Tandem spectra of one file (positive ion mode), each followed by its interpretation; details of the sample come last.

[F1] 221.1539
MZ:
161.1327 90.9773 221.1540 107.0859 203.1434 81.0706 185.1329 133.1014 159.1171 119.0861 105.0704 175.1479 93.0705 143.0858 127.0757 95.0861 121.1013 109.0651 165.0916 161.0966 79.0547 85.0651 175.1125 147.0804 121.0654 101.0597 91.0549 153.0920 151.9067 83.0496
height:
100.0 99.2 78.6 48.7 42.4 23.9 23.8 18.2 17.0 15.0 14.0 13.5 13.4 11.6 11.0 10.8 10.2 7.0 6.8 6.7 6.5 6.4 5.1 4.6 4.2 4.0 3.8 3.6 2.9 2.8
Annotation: Likely formula C14H20O2 ([M+H]+, ion C14H21O2+). (p = 0.84). Eluted at 7.9 min.
Peaks: m/z 79.0547 C6H7+ | m/z 81.0706 C6H9+ | m/z 85.0651 C5H9O+ | m/z 93.0705 C7H9+ | m/z 95.0861 C7H11+ | m/z 101.0597 C5H9O2+ | m/z 105.0704 C8H9+ | m/z 107.0859 C8H11+ | m/z 109.0651 C7H9O+ | m/z 119.0861 C9H11+ | m/z 121.0654 C8H9O+ | m/z 121.1013 C9H13+ | m/z 127.0757 C7H11O2+ | m/z 133.1014 C10H13+ | m/z 143.0858 C11H11+ | m/z 147.0804 C10H11O+ | m/z 159.1171 C12H15+ | m/z 161.0966 C11H13O+ | m/z 161.1327 C12H17+ | m/z 165.0916 C10H13O2+ | m/z 175.1125 C12H15O+ | m/z 175.1479 C13H19+ | m/z 185.1329 C14H17+ | m/z 203.1434 C14H19O+ | m/z 221.1540 C14H21O2+ precursor

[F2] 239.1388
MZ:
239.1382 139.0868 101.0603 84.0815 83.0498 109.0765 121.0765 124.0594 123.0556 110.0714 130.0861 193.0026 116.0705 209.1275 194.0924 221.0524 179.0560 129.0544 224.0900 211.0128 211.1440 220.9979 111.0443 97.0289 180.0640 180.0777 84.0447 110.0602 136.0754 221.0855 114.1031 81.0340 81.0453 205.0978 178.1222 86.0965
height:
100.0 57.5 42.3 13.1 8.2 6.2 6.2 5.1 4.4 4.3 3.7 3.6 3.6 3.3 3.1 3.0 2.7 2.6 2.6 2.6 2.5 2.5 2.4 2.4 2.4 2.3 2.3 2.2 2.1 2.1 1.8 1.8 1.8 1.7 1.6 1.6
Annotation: Ranked ion formulas (unconfirmed): C12H19N2O3+ (score 0.53, explains 65%). If right, neutral C12H18N2O3, [M+H]+. Assuming C12H19N2O3+: main product ions: 211.1440 C11H19N2O2+, 139.0868 C7H11N2O+, 130.0861 C6H12NO2+, 129.0544 C6H9O3+, 123.0556 C6H7N2O+, 121.0765 C7H9N2+, 116.0705 C5H10NO2+, 111.0443 C6H7O2+, 109.0765 C6H9N2+, 101.0603 C5H9O2+, 97.0289 C5H5O2+, 84.0815 C5H10N+, 83.0498 C5H7O+. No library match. Eluted at 0.4 min.

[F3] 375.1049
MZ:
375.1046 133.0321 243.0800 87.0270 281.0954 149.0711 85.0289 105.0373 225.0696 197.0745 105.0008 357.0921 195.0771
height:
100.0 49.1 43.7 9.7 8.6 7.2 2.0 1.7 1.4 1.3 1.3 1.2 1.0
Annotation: Ranked ion formulas (unconfirmed): C15H23N2O5S2+ (score 0.46, explains 91%). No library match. Eluted at 4.5 min.

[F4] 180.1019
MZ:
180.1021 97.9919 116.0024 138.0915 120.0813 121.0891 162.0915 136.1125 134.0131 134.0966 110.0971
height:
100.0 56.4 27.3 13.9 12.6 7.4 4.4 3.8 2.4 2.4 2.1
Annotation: Tentative composition C10H14NO2+. Eluted at 8.0 min.

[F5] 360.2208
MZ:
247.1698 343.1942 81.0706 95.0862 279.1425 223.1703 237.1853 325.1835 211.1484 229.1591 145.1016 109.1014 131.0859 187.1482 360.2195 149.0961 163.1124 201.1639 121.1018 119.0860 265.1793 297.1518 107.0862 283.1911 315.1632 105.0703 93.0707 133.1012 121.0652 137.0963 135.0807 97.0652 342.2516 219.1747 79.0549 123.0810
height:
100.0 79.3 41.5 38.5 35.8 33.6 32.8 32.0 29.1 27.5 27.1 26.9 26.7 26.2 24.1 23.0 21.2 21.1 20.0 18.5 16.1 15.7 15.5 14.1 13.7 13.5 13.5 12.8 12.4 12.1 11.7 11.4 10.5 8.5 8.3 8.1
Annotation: Tentative composition C18H34NO4S+. (p = 0.76). Eluted at 6.6 min.
Peaks: m/z 79.0549 C6H7+ | m/z 81.0706 C6H9+ | m/z 93.0707 C7H9+ | m/z 95.0862 C7H11+ | m/z 97.0652 C6H9O+ | m/z 105.0703 C8H9+ | m/z 107.0862 C8H11+ | m/z 109.1014 C8H13+ | m/z 119.0860 C9H11+ | m/z 121.0652 C8H9O+ | m/z 121.1018 C9H13+ | m/z 123.0810 C8H11O+ | m/z 131.0859 C10H11+ | m/z 133.1012 C10H13+ | m/z 135.0807 C9H11O+ | m/z 137.0963 C9H13O+ | m/z 145.1016 C11H13+ | m/z 149.0961 C10H13O+ | m/z 163.1124 C11H15O+ | m/z 187.1482 C14H19+ | m/z 201.1639 C15H21+ | m/z 211.1484 C16H19+ | m/z 219.1747 C15H23O+ | m/z 223.1703 C14H23O2+ | m/z 229.1591 C16H21O+ | m/z 237.1853 C15H25O2+ | m/z 247.1698 C16H23O2+ | m/z 279.1425 C16H23O2S+ | m/z 283.1911 C16H27O4+ | m/z 297.1518 C16H25O3S+ | m/z 315.1632 C16H27O4S+ | m/z 325.1835 C18H29O3S+ | m/z 343.1942 C18H31O4S+ | m/z 360.2195 C18H34NO4S+ precursor

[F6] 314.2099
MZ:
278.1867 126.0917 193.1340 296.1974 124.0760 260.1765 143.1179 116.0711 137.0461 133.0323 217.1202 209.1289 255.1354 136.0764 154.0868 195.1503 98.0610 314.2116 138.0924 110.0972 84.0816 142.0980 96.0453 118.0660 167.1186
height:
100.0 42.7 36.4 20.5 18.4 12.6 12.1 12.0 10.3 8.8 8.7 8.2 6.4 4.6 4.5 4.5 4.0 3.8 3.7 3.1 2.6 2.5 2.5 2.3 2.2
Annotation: Tentative composition C15H28N3O4+. (p = 0.88). Eluted at 0.7 min.
Peaks: m/z 98.0610 C5H8NO+ | m/z 116.0711 C5H10NO2+ | m/z 124.0760 C7H10NO+ | m/z 126.0917 C7H12NO+ | m/z 136.0764 C8H10NO+ | m/z 143.1179 C7H15N2O+ | m/z 154.0868 C8H12NO2+ | m/z 193.1340 C11H17N2O+ | m/z 195.1503 C11H19N2O+ | m/z 209.1289 C11H17N2O2+ | m/z 255.1354 C12H19N2O4+ | m/z 260.1765 C15H22N3O+ | m/z 278.1867 C15H24N3O2+ | m/z 296.1974 C15H26N3O3+ | m/z 314.2116 C15H28N3O4+ precursor

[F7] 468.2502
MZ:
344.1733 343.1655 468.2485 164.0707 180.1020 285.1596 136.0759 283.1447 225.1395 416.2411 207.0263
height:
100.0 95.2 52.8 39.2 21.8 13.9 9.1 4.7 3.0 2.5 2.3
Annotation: Ranked ion formulas (unconfirmed): C26H34N3O5+ (score 0.81, explains 93%). If right, neutral C26H33N3O5, [M+H]+. Assuming C26H34N3O5+: fragment formulas: 343.1655 C19H23N2O4+, 285.1596 C17H21N2O2+, 283.1447 C17H19N2O2+, 180.1020 C10H14NO2+, 164.0707 C9H10NO2+, 136.0759 C8H10NO+. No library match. Eluted at 8.1 min.

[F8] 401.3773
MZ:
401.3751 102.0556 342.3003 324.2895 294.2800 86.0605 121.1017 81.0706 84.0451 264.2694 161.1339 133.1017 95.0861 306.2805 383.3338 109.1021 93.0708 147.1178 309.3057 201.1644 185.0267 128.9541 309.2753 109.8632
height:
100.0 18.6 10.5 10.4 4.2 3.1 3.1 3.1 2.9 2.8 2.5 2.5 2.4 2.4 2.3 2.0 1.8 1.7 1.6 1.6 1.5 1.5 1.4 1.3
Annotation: Small ions: 147.1178 C11H15+, 133.1017 C10H13+, 121.1017 C9H13+, 109.1021 C8H13+, 102.0556 C4H8NO2+, 95.0861 C7H11+, 93.0708 C7H9+, 86.0605 C4H8NO+, 84.0451 C4H6NO+, 81.0706 C6H9+. Often a marker: 84.0451 (glutamate or glutamine fragment); isomers are possible. Formula: undetermined. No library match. Eluted at 8.9 min.

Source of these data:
Source: Mus musculus
Acquired on: Q Exactive
Material: feces
Method: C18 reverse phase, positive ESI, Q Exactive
Treatment: iron-enriched diet (0.6% Fe)
Health: healthy
Time: day 96
Extract: methanol-water (4:1)
Dataset: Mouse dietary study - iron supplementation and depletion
